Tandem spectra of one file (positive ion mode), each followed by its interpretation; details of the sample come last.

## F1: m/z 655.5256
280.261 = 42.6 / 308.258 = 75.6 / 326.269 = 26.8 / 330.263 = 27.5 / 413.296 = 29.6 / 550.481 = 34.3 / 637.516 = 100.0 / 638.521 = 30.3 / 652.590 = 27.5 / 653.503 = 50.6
C37H71N2O7+; most likely C37H70N2O7 as [M+H]+. No structure assigned. Likely class: Carboxylic acids and derivatives. Estimated probability 0.94. Eluted at 790 s.
Assigned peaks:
  308.258: C19H34NO2+
  326.269: C19H36NO3+
  330.263: C18H36NO4+
  550.481: C34H64NO4+ (C3H7NO3 lost)
  637.516: C37H69N2O6+ (H2O lost)
Candidates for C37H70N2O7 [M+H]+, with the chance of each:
  0.30 CC(C)CCCCCCCCCCCC(=O)OC(CCCCCCCCCCCC(C)C)CC(=O)NCC(=O)NC(CO)C(=O)O
  0.06 NAGlySer 15:0/17:0, CCCCCCCCCCCCCCC(=O)OC(CCCCCCCC)CCCCCCCC(=O)NCC(=O)NC(CO)C(=O)O
  0.64 not listed

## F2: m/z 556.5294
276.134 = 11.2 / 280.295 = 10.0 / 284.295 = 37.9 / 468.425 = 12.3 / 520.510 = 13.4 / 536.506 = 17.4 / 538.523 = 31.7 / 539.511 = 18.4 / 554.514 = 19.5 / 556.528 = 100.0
Ion formula C34H70NO4+; adduct and structure open. Eluted at 790 s.

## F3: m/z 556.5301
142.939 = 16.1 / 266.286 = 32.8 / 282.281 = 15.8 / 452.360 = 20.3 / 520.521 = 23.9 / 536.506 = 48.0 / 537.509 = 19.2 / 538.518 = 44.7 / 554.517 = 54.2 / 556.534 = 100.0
Best ion formula, uncertain: C34H70NO4+. Eluted at 791 s.

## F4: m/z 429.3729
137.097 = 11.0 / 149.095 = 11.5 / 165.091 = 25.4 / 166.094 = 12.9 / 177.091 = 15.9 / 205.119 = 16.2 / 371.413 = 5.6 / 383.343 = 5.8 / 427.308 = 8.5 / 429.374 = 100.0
Ion formula C29H49O2+; adduct and structure open. Eluted at 794 s.

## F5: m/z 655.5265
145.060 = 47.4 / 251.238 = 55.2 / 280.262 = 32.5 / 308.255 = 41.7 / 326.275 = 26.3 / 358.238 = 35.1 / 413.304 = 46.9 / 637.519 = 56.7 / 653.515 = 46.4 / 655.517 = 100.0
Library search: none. Formula: undetermined. Neutral losses: H2O to 637.519. Low-mass fragments fit 145.060 C5H9N2O3+. Eluted at 794 s.

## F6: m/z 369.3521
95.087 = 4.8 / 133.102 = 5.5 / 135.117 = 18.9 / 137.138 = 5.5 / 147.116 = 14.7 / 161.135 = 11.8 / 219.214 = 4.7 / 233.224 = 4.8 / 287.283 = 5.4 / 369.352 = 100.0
Ion formula C27H45+; adduct and structure open. Eluted at 795 s.

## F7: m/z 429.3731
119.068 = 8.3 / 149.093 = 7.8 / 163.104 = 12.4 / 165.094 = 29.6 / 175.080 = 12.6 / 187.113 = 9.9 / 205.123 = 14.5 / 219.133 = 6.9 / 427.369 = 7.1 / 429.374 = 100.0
Best ion formula, uncertain: C29H49O2+. Eluted at 795 s.

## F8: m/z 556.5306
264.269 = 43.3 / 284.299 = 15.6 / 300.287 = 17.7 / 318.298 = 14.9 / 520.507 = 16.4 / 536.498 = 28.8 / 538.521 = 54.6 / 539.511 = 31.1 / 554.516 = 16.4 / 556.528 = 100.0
A weak lead: Cer 34:0;O3, C34H69NO4, [M+H]+. Eluted at 795 s.

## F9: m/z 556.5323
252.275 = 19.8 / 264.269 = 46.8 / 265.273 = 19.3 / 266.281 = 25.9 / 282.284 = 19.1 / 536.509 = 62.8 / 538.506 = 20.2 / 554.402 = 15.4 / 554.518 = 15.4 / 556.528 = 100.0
Best ion formula, uncertain: C34H70NO4+. Much of the strong signal is not assigned to this ion. Eluted at 796 s.

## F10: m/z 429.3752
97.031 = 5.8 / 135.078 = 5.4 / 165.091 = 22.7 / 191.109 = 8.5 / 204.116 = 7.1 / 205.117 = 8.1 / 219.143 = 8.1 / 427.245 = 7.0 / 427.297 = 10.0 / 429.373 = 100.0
Best ion formula, uncertain: C29H49O2+. A better scan would help confirm this. Eluted at 798 s.

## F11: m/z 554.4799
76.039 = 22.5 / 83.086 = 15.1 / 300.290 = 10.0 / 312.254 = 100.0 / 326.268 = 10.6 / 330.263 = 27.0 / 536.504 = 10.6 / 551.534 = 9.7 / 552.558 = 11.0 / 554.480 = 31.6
Best ion formula, uncertain: C33H64NO5+. Estimated probability 0.60. Eluted at 806 s.
Assigned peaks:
  76.039: C2H6NO2+
  83.086: C6H11+
  300.290: C18H38NO2+
  312.254: C18H34NO3+
  326.268: C19H36NO3+
  330.263: C18H36NO4+
  554.480: C33H64NO5+ precursor
Candidates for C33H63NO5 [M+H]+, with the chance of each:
  0.19 Topostin B-553, CCCCCCCCCCCCCC(CC(=O)NCC(=O)O)OC(=O)CCCCCCCCCCCC(C)C
  0.04 2-(7-octadecanoyloxytridecanoylamino)acetic acid, CCCCCCCCCCCCCCCCCC(=O)OC(CCCCCC)CCCCCC(=O)NCC(=O)O
  0.77 not listed

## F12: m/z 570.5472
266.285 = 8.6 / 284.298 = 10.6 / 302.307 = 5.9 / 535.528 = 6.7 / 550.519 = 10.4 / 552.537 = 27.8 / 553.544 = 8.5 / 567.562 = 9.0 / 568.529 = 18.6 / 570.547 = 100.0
Best ion formula, uncertain: C35H72NO4+. Eluted at 808 s.

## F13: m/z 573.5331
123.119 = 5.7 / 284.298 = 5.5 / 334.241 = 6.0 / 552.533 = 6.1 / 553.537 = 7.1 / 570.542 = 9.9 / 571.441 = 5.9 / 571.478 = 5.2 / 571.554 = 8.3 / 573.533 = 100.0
Ion formula C35H70N2NaO2+; adduct and structure open. Another ion of the same compound would help confirm this. Eluted at 809 s.

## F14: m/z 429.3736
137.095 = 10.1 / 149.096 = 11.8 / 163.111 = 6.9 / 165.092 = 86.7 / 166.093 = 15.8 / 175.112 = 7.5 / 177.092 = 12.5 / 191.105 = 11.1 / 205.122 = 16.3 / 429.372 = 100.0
Best ion formula, uncertain: C29H49O2+. Likely class: Prenol lipids. Estimated probability 0.69. Eluted at 810 s.
Assigned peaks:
  137.095: C9H13O+
  149.096: C10H13O+
  163.111: C11H15O+
  165.092: C10H13O2+
  175.112: C12H15O+
  177.092: C11H13O2+
  205.122: C13H17O2+
  429.372: C29H49O2+ precursor
Candidates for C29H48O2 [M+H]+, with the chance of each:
  0.24 C=C(C)CCCC(C)CCCC(C)CCCC1(C)CCc2c(C)c(O)c(C)c(C)c2O1
  0.76 not listed

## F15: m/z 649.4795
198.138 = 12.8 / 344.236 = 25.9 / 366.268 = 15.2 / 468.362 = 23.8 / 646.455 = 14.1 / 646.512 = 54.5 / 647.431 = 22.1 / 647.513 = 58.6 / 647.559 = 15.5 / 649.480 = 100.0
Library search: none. Formula: undetermined. Eluted at 813 s.

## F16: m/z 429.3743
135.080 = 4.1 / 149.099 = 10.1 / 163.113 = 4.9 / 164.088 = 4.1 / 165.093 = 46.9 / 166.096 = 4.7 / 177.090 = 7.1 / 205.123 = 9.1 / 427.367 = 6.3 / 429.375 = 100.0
Ion formula C29H49O2+; adduct and structure open. Eluted at 813 s.

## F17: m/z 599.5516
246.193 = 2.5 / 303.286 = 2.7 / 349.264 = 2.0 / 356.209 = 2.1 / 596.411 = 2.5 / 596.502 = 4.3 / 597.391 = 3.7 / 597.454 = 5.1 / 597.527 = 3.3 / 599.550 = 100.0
Best ion formula, uncertain: C37H72N2NaO2+. Another ion of the same compound would help confirm this. Eluted at 815 s.

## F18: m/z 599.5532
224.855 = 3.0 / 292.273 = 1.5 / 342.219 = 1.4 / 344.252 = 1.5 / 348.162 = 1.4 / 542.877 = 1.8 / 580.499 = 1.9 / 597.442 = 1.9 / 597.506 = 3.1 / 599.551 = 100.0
Best ion formula, uncertain: C37H72N2NaO2+. Another ion of the same compound would help confirm this. Eluted at 816 s.

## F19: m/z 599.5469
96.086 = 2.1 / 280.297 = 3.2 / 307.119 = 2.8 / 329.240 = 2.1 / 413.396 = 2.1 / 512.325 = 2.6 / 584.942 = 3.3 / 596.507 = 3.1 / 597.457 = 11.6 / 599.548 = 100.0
Best ion formula, uncertain: C37H72N2NaO2+. Another ion of the same compound would help confirm this. Eluted at 817 s.

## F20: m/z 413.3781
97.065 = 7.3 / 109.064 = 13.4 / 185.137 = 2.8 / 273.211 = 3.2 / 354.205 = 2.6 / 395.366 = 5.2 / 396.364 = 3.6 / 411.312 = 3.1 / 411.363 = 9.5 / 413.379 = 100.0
Ion formula C29H49O+; adduct and structure open. Eluted at 818 s.

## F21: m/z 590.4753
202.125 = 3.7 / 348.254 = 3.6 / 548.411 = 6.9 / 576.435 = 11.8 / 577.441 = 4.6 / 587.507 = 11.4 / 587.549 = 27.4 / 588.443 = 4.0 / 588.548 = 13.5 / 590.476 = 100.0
Best ion formula, uncertain: C36H64NO5+. A better scan would help confirm this. Eluted at 818 s.

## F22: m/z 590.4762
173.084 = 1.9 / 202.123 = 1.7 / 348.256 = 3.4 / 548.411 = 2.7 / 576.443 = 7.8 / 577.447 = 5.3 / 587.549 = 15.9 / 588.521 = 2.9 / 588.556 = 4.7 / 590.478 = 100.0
Best ion formula, uncertain: C36H64NO5+. A better scan would help confirm this. Eluted at 819 s.

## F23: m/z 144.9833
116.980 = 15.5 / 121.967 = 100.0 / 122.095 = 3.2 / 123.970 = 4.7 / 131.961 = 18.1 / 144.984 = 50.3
Best ion formula, uncertain: C5H2N2NaS+. A better scan would help confirm this. Much of the strong signal is not assigned to this ion. Eluted at 819 s.

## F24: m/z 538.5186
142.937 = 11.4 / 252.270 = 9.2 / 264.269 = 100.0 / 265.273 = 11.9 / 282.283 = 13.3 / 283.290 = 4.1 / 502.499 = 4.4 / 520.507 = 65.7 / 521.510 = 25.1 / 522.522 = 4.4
A weak lead: Cer 34:1;O2, C34H67NO3, [M+H]+. Estimated probability 0.59. Eluted at 826 s.
Assigned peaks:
  252.270: C17H34N+
  264.269: C18H34N+
  502.499: C34H64NO+ (2 H2O lost)
  520.507: C34H66NO2+ (H2O lost)

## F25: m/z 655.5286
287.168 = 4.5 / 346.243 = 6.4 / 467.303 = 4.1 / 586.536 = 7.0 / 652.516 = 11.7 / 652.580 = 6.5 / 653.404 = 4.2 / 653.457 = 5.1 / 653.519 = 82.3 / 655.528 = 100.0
Best ion formula, uncertain: C42H71O5+. A better scan would help confirm this. Eluted at 835 s.

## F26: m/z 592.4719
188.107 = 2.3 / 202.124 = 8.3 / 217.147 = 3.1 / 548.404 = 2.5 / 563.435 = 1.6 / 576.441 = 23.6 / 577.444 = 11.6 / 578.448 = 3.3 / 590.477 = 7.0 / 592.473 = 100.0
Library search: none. Ranked ion formulas (unconfirmed): C32H67NO6P+, score 0.19. Eluted at 835 s.

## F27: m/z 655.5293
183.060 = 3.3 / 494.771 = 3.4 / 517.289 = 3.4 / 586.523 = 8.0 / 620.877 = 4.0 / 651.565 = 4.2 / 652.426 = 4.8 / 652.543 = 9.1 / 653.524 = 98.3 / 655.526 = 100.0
Best ion formula, uncertain: C42H71O5+. A better scan would help confirm this. Eluted at 836 s.

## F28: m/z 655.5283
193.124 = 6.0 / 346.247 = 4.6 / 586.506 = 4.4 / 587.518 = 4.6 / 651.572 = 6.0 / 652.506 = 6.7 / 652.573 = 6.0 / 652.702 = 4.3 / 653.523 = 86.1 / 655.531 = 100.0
Best ion formula, uncertain: C42H71O5+. A better scan would help confirm this. Eluted at 837 s.

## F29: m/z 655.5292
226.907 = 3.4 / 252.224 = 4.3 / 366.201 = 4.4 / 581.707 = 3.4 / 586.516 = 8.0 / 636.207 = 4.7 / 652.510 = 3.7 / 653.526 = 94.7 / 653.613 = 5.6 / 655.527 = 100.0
Best ion formula, uncertain: C42H71O5+. A better scan would help confirm this. Eluted at 838 s.

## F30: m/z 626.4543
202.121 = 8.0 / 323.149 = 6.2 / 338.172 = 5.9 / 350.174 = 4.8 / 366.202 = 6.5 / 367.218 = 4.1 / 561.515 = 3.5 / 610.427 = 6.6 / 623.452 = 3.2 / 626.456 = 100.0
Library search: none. Formula: undetermined. Eluted at 838 s.

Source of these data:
Organism: Mus musculus
Acquired on: maXis
Study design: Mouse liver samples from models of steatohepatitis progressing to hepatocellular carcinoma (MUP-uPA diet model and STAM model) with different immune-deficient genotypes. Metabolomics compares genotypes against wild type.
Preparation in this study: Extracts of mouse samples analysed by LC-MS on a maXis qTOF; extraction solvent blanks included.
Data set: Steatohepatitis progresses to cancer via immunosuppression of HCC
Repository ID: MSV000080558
